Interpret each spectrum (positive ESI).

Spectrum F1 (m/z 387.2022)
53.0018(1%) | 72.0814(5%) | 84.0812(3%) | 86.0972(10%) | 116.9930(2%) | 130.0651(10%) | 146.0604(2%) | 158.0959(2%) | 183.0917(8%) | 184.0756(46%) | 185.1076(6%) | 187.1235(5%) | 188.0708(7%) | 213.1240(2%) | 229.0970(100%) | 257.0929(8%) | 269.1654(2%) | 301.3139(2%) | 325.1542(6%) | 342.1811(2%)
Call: By mass alone: 130.0651 C9H8N+, 86.0972 C5H12N+. No formula scored well. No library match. RT 9.0 min.

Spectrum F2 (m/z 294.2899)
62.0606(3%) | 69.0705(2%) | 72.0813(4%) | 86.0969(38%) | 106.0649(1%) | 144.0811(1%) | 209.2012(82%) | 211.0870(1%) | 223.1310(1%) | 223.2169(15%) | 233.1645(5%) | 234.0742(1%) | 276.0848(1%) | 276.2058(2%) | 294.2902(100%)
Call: Ion formula probably C18H36N3+. RT 9.1 min.
Annotated peaks: 294.2902 = C18H36N3+ (precursor) | 223.2169 = C14H27N2+ | 209.2012 = C13H25N2+ | 86.0969 = C5H12N+ | 72.0813 = C4H10N+

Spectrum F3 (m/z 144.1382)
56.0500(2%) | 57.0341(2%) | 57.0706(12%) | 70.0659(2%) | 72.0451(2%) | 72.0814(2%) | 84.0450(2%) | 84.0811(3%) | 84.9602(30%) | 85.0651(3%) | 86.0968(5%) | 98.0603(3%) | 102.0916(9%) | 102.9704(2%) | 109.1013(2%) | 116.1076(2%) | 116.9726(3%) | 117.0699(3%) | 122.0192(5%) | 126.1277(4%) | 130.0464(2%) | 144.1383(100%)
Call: Likely formula C8H17NO ([M+H]+, ion C8H18NO+). RT 9.1 min.

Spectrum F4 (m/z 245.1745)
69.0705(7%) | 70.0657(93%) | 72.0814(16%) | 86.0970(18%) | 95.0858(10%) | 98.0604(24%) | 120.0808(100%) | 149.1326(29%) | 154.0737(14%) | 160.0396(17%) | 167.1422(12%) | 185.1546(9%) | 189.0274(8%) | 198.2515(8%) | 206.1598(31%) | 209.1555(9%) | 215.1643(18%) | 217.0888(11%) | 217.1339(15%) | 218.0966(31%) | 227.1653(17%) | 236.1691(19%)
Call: Losses from the precursor: H2O to 227.1653, CH2O to 215.1643. By mass alone: 120.0808 C8H10N+, 95.0858 C7H11+, 86.0970 C5H12N+, 72.0814 C4H10N+, 70.0657 C4H8N+, 69.0705 C5H9+. Commonly read as 120.0808 (phenylalanine immonium), 86.0970 (leucine or isoleucine immonium), 70.0657 (proline immonium), though other structures fit. No formula scored well. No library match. RT 9.1 min.

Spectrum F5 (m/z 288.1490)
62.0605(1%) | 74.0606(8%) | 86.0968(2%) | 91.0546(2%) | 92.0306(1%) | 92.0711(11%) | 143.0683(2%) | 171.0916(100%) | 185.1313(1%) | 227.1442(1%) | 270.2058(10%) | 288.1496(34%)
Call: Ion formula probably C19H18N3+. RT 9.1 min.
Annotated peaks: 288.1496 = C19H18N3+ (precursor) | 171.0916 = C11H11N2+

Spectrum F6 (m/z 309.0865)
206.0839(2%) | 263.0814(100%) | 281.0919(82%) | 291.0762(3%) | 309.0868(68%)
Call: Likely Flazin, O=C(O)c1cc2c([nH]c3ccccc32)c(-c2ccc(CO)o2)n1 (C17H12N2O4, [M+H]+). RT 9.1 min.
Structure candidates for C17H12N2O4 [M+H]+, most likely first: Flazin, O=C(O)c1cc2c([nH]c3ccccc32)c(-c2ccc(CO)o2)n1, p=76% | other, p=24%
Annotated peaks: 309.0868 = C17H13N2O4+ (precursor) | 263.0814 = C16H11N2O2+

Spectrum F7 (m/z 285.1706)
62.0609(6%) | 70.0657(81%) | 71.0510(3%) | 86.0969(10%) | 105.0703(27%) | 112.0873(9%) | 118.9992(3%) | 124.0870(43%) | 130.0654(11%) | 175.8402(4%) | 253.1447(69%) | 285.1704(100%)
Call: Ion formula probably C16H21N4O+. Another ion of the same compound would help confirm this. RT 9.1 min.
Annotated peaks: 285.1704 = C16H21N4O+ (precursor) | 253.1447 = C15H17N4+ | 130.0654 = C9H8N+ | 124.0870 = C6H10N3+ | 112.0873 = C5H10N3+ | 105.0703 = C8H9+ | 86.0969 = C5H12N+ | 70.0657 = C4H8N+ | 62.0609 = C2H8NO+

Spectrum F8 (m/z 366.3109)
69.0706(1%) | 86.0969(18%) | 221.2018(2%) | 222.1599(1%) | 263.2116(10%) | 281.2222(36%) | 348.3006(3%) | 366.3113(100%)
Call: Likely formula C21H39N3O2 ([M+H]+, ion C21H40N3O2+). RT 9.1 min.
Structure candidates for C21H39N3O2 [M+H]+, most likely first: CCC1CN(C(=O)C(C)(C)C)CCC1CC(=O)NCCN1CCCCC1, p=27% | other, p=73%
Annotated peaks: 366.3113 = C21H40N3O2+ (precursor) | 281.2222 = C16H29N2O2+ | 263.2116 = C16H27N2O+ | 221.2018 = C14H25N2+ | 86.0969 = C5H12N+

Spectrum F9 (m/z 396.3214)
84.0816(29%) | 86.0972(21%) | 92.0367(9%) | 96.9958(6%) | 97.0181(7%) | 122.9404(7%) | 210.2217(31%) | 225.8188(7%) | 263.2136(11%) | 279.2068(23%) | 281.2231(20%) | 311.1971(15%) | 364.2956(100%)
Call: Losses from the precursor: CH4O to 364.2956. By mass alone: 86.0972 C5H12N+. Commonly read as 86.0972 (leucine or isoleucine immonium), though other structures fit. No formula scored well. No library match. RT 9.1 min.

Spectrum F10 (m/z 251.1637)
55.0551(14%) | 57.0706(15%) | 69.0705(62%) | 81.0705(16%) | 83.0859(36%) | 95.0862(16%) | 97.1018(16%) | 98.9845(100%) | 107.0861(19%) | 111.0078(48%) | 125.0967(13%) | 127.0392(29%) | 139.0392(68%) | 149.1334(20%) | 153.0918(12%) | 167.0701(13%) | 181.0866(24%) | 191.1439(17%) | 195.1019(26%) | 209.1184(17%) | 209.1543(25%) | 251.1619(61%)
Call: Losses from the precursor: C2H2O to 209.1543, C3H6 to 209.1184, C4H8 to 195.1019, C2H4O2 to 191.1439. By mass alone: 153.0918 C9H13O2+, 149.1334 C11H17+, 139.0392 C7H7O3+, 127.0392 C6H7O3+, 125.0967 C8H13O+, 111.0078 C5H3O3+, 107.0861 C8H11+, 97.1018 C7H13+, 95.0862 C7H11+, 83.0859 C6H11+, 81.0705 C6H9+, 69.0705 C5H9+. No formula scored well. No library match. RT 9.2 min.

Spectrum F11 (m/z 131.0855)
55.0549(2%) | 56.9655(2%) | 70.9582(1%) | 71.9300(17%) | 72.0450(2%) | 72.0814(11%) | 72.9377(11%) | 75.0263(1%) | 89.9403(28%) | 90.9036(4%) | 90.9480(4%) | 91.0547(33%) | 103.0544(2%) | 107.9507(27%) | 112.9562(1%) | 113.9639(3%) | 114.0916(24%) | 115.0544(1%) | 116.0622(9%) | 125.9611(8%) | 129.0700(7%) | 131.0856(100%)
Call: Ion formula probably C10H11+. RT 9.2 min.

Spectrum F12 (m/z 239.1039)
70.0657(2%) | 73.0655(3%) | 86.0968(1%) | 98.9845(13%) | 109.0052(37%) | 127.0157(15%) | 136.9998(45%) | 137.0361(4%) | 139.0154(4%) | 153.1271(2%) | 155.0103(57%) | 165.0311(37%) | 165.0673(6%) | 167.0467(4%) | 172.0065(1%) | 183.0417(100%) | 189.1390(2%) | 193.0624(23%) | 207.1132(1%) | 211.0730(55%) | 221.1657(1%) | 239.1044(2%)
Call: Likely ethyl 2-diethoxyphosphorylpropanoate, CCOC(=O)C(C)P(=O)(OCC)OCC (C9H19O5P, [M+H]+). RT 9.2 min.
Structure candidates for C9H19O5P [M+H]+, most likely first: ethyl 2-diethoxyphosphorylpropanoate, CCOC(=O)C(C)P(=O)(OCC)OCC, p=80% | other, p=20%
Annotated peaks: 239.1044 = C9H20O5P+ (precursor) | 211.0730 = C7H16O5P+ | 193.0624 = C7H14O4P+ | 183.0417 = C5H12O5P+ | 167.0467 = C5H12O4P+ | 165.0673 = C6H14O3P+ | 165.0311 = C5H10O4P+ | 155.0103 = C3H8O5P+ | 137.0361 = C4H10O3P+ | 136.9998 = C3H6O4P+ | 127.0157 = C2H8O4P+ | 109.0052 = C2H6O3P+ | 98.9845 = H4O4P+

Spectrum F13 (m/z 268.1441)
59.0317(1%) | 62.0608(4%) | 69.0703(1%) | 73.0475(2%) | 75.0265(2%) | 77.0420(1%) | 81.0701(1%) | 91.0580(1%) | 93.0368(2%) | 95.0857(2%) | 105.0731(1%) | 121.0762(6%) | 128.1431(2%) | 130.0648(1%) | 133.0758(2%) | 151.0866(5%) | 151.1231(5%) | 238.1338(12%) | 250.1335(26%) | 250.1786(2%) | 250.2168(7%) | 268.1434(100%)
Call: Losses from the precursor: H2O to 250.1335, CH2O to 238.1338. By mass alone: 151.1231 C9H15N2+, 121.0762 C7H9N2+, 95.0857 C7H11+. No formula scored well. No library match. RT 9.2 min.

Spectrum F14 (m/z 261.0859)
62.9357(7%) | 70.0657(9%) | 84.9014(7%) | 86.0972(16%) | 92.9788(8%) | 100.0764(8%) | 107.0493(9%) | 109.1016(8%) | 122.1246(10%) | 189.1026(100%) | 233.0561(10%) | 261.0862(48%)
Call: Ranked ion formulas (unconfirmed): C13H13N2O4+ (score 0.50, explains 72%). If right, neutral C13H12N2O4, [M+H]+. If C13H13N2O4+: peaks explained: 233.0561 C11H9N2O4+, 189.1026 C11H13N2O+, 107.0493 C7H7O+, 70.0657 C4H8N+. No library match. RT 9.2 min.

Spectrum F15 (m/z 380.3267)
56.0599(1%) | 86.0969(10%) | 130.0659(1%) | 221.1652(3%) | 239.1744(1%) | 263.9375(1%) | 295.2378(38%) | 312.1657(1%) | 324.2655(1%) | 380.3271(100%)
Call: Ion formula probably C22H42N3O2+. RT 9.2 min.

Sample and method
Organism or sample type: Caenorhabditis elegans
Mass spectrometer: Q Exactive HF
Genotype: wild type (N2)
Method: MS2 acquisition: top5
Material: spent medium (exo-metabolome)
Project: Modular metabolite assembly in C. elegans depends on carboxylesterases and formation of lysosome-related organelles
Tags: metabolomics, C. elegans, carboxylesterase, biosynthesis, Lysosome related organelles, Gut granules
Repository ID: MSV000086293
